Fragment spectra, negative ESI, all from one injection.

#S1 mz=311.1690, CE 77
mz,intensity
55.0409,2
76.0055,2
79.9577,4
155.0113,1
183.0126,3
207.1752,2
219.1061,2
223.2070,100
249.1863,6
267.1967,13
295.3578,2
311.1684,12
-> C17H27O3S-; most likely C17H28O3S as [M-H]-. No structure assigned. This scan alone may not settle the call. The spectrum may be mixed. Eluted at 0.9 min.
Peak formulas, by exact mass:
311.1684 C17H27O3S- precursor
267.1967 C16H27O3-
249.1863 C16H25O2-
223.2070 C15H27O-
Candidates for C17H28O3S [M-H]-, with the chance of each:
4-undecan-3-ylbenzenesulfonic acid, CCCCCCCCC(CC)c1ccc(S(=O)(=O)O)cc1: 0.12
4-undecan-2-ylbenzenesulfonic acid, CCCCCCCCCC(C)c1ccc(S(=O)(=O)O)cc1: 0.06
not listed: 0.82

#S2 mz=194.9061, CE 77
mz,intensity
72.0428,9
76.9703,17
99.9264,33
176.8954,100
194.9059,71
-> Reads as inorganic or metal-containing ion. Eluted at 0.9 min.

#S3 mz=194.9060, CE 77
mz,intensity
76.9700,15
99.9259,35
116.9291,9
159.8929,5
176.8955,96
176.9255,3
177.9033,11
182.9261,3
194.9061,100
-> Reads as inorganic or metal-containing ion. Eluted at 1.0 min.

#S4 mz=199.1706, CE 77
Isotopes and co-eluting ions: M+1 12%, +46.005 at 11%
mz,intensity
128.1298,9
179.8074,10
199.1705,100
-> The ion is C12H23O2-. This scan alone may not settle the call. Eluted at 0.9 min.

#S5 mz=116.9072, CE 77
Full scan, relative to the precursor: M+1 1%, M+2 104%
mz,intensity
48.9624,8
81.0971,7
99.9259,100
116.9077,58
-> The ion is CCl3-. This scan alone may not settle the call. Eluted at 0.9 min.

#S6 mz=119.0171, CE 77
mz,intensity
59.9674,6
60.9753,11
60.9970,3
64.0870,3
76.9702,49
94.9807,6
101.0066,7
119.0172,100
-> Best ion formula, uncertain: C4H7O2S-. The spectrum may be mixed. Eluted at 0.9 min.
Peak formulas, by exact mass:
119.0172 C4H7O2S- precursor
101.0066 C4H5OS-
76.9702 CHO2S-
60.9753 CHOS-

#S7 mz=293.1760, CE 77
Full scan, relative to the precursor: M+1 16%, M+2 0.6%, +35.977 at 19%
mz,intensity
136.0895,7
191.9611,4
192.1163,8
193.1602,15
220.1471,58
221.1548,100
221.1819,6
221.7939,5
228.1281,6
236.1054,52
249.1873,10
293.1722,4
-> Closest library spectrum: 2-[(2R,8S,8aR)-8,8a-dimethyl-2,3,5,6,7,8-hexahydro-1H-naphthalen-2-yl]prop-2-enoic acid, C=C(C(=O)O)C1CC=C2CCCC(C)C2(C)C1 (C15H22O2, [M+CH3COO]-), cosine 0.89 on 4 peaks; too weak to name it. Tentative formulas, best first: C17H25O4- 0.84. Assuming C17H25O4-: main product ions: 221.1548 C14H21O2-, 193.1602 C13H21O-. Eluted at 0.9 min.

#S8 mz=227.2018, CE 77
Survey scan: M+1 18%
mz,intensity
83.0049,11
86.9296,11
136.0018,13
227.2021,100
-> Best ion formula, uncertain: C14H27O2-. This scan alone may not settle the call. Eluted at 0.9 min.

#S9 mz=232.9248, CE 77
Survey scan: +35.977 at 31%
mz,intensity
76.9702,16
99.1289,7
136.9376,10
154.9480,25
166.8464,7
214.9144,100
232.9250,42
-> Reads as inorganic or metal-containing ion. Eluted at 1.0 min.

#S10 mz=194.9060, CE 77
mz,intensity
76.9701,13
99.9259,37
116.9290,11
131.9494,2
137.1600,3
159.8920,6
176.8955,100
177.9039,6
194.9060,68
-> Reads as inorganic or metal-containing ion. Eluted at 0.9 min.

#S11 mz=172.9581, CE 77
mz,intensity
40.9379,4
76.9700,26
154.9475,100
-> Best ion formula, uncertain: C2H5O5S2-. This scan alone may not settle the call. The spectrum may be mixed. Eluted at 0.9 min.
Peak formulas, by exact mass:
154.9475 C2H3O4S2-
76.9700 CHO2S-

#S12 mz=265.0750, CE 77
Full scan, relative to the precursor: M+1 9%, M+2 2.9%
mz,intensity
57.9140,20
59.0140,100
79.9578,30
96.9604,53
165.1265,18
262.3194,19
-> Best ion formula, uncertain: C10H17O6S-. This scan alone may not settle the call. Eluted at 0.9 min.
Peak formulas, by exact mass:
96.9604 HO4S-
59.0140 C2H3O2-

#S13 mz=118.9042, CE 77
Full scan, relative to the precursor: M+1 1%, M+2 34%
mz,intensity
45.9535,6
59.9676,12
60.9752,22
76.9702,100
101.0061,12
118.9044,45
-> Reads as inorganic or metal-containing ion. Eluted at 0.9 min.

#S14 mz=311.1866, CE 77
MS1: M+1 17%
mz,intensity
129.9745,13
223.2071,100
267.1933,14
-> C17H27O5-; most likely C17H28O5 as [M-H]-. No structure assigned. This scan alone may not settle the call. Eluted at 1.0 min.
Peak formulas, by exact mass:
223.2071 C15H27O-
Candidates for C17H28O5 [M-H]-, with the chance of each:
11-(2-hydroxy-3,4-dimethyl-5-oxofuran-2-yl)undecanoic acid, CC1=C(C)C(O)(CCCCCCCCCCC(=O)O)OC1=O: 0.27
COC(C)(C)CCCC(C)CC=C(C(=O)O)C(C)=CC(=O)O: 0.06
not listed: 0.67

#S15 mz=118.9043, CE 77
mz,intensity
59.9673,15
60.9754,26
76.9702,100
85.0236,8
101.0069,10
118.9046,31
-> Reads as inorganic or metal-containing ion. Eluted at 1.0 min.

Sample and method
Instrument: Thermo Orbitrap Exploris 240
Sample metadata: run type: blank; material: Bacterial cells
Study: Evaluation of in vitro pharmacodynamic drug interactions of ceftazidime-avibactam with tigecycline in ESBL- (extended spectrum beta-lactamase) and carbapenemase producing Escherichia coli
